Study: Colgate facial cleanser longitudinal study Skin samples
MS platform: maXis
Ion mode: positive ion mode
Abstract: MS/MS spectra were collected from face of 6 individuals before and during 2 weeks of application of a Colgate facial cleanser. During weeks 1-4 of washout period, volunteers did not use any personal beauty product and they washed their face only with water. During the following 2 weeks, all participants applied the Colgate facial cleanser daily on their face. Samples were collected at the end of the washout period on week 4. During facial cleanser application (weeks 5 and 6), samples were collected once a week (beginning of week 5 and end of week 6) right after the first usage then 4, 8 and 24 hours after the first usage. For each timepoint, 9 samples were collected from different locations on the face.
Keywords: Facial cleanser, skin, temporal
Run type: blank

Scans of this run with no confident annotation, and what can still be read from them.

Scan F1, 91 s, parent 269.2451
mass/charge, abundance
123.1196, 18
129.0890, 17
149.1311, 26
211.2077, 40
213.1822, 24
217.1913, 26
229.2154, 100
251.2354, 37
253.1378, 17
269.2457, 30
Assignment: Ion formula C17H33O2+; adduct and structure open. A better scan would help confirm this. Much of the strong signal is not assigned to this ion.

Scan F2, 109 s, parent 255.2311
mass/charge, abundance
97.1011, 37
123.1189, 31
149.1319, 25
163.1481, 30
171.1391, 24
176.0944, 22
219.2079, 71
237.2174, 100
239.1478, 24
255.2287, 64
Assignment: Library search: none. Formula: undetermined. Low-mass fragments fit 171.1391 C10H19O2+, 97.1011 C7H13+.

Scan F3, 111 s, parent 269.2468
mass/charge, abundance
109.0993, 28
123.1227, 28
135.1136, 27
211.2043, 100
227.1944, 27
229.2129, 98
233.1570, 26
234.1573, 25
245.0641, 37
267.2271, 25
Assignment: Likely formula C17H32O2 ([M+H]+, ion C17H33O2+). Much of the strong signal is not assigned to this ion.

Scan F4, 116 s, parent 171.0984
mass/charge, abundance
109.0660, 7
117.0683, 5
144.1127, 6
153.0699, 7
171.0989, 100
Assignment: Best ion formula, uncertain: C7H16NaO3+. A better scan would help confirm this.

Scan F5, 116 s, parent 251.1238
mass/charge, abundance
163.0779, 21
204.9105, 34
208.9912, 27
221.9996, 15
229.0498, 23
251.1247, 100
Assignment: Best ion formula, uncertain: C12H20NaO4+. A better scan would help confirm this.

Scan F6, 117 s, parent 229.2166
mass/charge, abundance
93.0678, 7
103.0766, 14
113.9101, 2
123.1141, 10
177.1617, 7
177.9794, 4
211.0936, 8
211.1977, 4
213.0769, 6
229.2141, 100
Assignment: Best ion formula, uncertain: C14H29O2+. A better scan would help confirm this.

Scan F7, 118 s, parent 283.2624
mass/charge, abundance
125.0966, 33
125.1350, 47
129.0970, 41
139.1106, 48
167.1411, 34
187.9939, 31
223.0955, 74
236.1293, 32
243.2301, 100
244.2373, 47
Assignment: Best ion formula, uncertain: C18H35O2+.

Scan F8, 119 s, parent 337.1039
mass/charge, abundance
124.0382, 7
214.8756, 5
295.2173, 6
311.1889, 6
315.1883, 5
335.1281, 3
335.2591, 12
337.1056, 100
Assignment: Best ion formula, uncertain: C18H18NaO5+. This ion alone may not settle the call.

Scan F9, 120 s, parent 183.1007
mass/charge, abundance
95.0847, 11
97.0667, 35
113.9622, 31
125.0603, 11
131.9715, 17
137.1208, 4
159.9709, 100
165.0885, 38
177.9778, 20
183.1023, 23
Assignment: Ion formula C10H15O3+; adduct and structure open. A better scan would help confirm this. Much of the strong signal is not assigned to this ion.

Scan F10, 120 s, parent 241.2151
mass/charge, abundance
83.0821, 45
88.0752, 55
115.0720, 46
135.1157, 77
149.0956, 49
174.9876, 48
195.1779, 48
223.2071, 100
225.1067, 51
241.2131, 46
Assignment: Best ion formula, uncertain: C15H29O2+. Much of the strong signal is not assigned to this ion.

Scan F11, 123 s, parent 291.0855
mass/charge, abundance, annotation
123.0461, 20, 
139.0390, 56, C7H7O3+ (C8H8O3 lost)
140.0419, 13, 
161.0598, 9, C10H9O2+ (C5H6O4 lost)
165.0533, 26, C9H9O3+ (C6H6O3 lost)
208.0654, 8, 
212.1077, 5, 
231.0600, 5, 
249.1807, 5, 
291.0875, 100, C15H15O6+ precursor
Assignment: Likely formula C15H14O6 ([M+H]+, ion C15H15O6+). Class: Flavonoids.
Candidates for C15H14O6 [M+H]+, with the chance of each: epicatechin, Oc1cc(O)c2c(c1)OC(c1ccc(O)c(O)c1)C(O)C2 20%; O=C1C=CC(C2Oc3cc(O)cc(O)c3CC2O)CC1=O 7%; none of these 73%

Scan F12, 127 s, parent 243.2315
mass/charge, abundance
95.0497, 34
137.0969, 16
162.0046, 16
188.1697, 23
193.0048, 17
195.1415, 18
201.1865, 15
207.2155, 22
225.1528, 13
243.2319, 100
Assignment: Best ion formula, uncertain: C15H31O2+.

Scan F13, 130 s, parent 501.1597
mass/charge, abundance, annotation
137.0578, 13, C6H10NaO2+
183.0620, 7, C7H12NaO4+
242.1097, 6, 
263.2389, 7, 
273.1810, 6, C16H26NaO2+
301.1669, 7, 
308.9936, 5, 
377.0716, 7, 
480.2359, 5, 
501.1562, 100, C20H30NaO13+ precursor
Assignment: Best ion formula, uncertain: C20H30NaO13+. A better scan would help confirm this.

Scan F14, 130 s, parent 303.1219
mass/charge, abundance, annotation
137.0588, 100, C8H9O2+ (C9H10O3 lost)
138.0599, 7, 
139.1854, 3, 
169.0870, 10, C9H13O3+ (C8H6O2 lost)
183.1785, 7, 
199.0910, 10, 
241.0810, 5, 
285.1332, 8, 
301.0710, 3, 
Assignment: Likely formula C17H18O5 ([M+H]+, ion C17H19O5+). A better scan would help confirm this.

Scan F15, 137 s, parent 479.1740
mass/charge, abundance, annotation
185.0782, 63, 
194.0583, 34, 
197.0814, 25, C10H13O4+
209.0798, 87, C11H13O4+
227.0902, 77, C11H15O5+
228.0922, 24, 
252.0890, 30, 
281.1026, 100, C14H17O6+ (C6H14O7 lost)
311.1093, 18, 
317.1168, 21, 
Assignment: Likely Kelampayoside A, COc1cc(OC2OC(COC3OCC(O)(CO)C3O)C(O)C(O)C2O)cc(OC)c1OC or a close isomer (C20H30O13, [M+H]+). Class: Organooxygen compounds.
Candidates for C20H30O13 [M+H]+, with the chance of each: Kelampayoside A, COc1cc(OC2OC(COC3OCC(O)(CO)C3O)C(O)C(O)C2O)cc(OC)c1OC 23%; COc1cc(OC2OC(COC3OCC(O)C(O)C3O)C(O)C(O)C2O)cc(OC)c1OC 3%; none of these 74%

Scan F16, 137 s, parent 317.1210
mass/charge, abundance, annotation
127.0762, 34, C7H11O2+ (C7H10O6 lost)
194.0564, 67, 
209.0831, 75, 
227.0894, 35, C11H15O5+ (C3H6O3 lost)
251.0922, 50, C13H15O5+ (CH6O3 lost)
263.0888, 59, C14H15O5+ (3 H2O lost)
281.1019, 100, C14H17O6+ (2 H2O lost)
299.1132, 70, C14H19O7+ (H2O lost)
300.1487, 34, 
317.1207, 58, C14H21O8+ precursor
Assignment: Best ion formula, uncertain: C14H21O8+. May be an in-source fragment.

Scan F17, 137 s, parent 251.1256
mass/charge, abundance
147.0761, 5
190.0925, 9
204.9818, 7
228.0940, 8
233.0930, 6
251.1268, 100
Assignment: Best ion formula, uncertain: C12H20NaO4+. A better scan would help confirm this.

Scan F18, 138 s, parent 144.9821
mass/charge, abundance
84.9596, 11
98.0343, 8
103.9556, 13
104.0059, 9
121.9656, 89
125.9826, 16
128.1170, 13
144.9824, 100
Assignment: Best ion formula, uncertain: C5H2N2NaS+. A better scan would help confirm this. Much of the strong signal is not assigned to this ion.

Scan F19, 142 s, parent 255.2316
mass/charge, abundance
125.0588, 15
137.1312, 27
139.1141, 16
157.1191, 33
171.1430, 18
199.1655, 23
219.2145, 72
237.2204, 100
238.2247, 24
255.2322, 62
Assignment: Likely formula C16H30O2 ([M+H]+, ion C16H31O2+). Much of the strong signal is not assigned to this ion.

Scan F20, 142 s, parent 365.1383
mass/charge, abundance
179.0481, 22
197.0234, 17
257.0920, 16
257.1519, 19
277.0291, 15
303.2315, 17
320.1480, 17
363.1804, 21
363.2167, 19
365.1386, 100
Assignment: Best ion formula, uncertain: C20H22NaO5+. This ion alone may not settle the call.

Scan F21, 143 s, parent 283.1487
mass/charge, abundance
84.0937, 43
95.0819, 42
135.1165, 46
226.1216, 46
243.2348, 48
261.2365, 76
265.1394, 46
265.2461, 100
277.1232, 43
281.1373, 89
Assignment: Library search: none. Formula: undetermined. Neutral losses: H2O to 265.1394. Low-mass fragments fit 135.1165 C10H15+.

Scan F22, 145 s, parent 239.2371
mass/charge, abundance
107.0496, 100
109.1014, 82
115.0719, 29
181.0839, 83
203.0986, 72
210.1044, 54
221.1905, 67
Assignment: Best ion formula, uncertain: C16H31O+.

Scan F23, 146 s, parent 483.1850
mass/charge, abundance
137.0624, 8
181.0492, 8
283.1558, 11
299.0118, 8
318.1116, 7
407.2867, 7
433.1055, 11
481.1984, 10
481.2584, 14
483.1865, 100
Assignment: Best ion formula, uncertain: C21H32NaO11+. This ion alone may not settle the call.

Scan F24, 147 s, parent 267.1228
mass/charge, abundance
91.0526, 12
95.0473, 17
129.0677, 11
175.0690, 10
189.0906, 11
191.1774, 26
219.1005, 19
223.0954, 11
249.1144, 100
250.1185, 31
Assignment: Ion formula C14H19O5+; adduct and structure open. A better scan would help confirm this.

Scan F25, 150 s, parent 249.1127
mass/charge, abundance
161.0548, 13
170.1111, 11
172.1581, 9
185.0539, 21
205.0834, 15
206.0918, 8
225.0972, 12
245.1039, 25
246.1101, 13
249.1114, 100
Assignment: Best ion formula, uncertain: C14H17O4+. A better scan would help confirm this.

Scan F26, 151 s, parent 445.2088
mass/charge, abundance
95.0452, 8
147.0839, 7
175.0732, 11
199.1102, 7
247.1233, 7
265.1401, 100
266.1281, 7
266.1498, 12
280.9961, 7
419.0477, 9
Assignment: Best ion formula, uncertain: C21H33O10+. A better scan would help confirm this. Much of the strong signal is not assigned to this ion.

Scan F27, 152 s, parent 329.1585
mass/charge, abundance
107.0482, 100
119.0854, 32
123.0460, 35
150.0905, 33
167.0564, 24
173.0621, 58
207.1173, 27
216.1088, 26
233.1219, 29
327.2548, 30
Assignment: Best ion formula, uncertain: C16H25O7+. A better scan would help confirm this. Much of the strong signal is not assigned to this ion.

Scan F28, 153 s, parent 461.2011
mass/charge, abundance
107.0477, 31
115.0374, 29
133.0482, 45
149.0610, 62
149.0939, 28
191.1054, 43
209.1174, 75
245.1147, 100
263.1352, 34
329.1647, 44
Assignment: Likely formula C21H32O11 ([M+H]+, ion C21H33O11+). Much of the strong signal is not assigned to this ion.

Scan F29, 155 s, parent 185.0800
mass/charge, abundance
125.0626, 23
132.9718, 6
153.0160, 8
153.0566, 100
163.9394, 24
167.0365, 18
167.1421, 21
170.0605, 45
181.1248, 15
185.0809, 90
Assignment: Likely formula C9H12O4 ([M+H]+, ion C9H13O4+). Much of the strong signal is not assigned to this ion.

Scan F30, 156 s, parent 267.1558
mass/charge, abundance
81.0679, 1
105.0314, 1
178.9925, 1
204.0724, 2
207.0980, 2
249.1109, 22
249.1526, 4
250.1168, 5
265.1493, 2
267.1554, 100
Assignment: Ion formula C13H24NaO4+; adduct and structure open. A better scan would help confirm this.

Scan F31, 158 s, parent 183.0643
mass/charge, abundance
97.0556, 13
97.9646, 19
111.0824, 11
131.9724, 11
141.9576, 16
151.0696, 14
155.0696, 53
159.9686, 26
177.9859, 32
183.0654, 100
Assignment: Likely formula C9H10O4 ([M+H]+, ion C9H11O4+).

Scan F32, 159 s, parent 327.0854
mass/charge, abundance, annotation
85.0251, 11, 
175.0378, 100, C10H7O3+ (C8H8O3 lost)
179.1422, 12, 
195.1344, 11, 
228.0809, 13, 
231.1432, 15, 
259.0911, 14, 
299.1850, 11, 
309.0744, 11, C18H13O5+ (H2O lost)
327.0858, 76, C18H15O6+ precursor
Assignment: Best ion formula, uncertain: C18H15O6+. A better scan would help confirm this.

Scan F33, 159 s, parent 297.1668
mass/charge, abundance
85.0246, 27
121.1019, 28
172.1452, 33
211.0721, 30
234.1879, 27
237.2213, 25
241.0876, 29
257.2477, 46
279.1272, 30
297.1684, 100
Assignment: Best ion formula, uncertain: C16H25O5+. This spectrum alone may not be enough to confirm it. Much of the strong signal is not assigned to this ion.

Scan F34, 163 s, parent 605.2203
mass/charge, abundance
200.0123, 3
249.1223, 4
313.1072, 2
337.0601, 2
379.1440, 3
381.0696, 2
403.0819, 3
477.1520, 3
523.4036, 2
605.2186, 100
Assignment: Best ion formula, uncertain: C28H38NaO13+. A better scan would help confirm this.
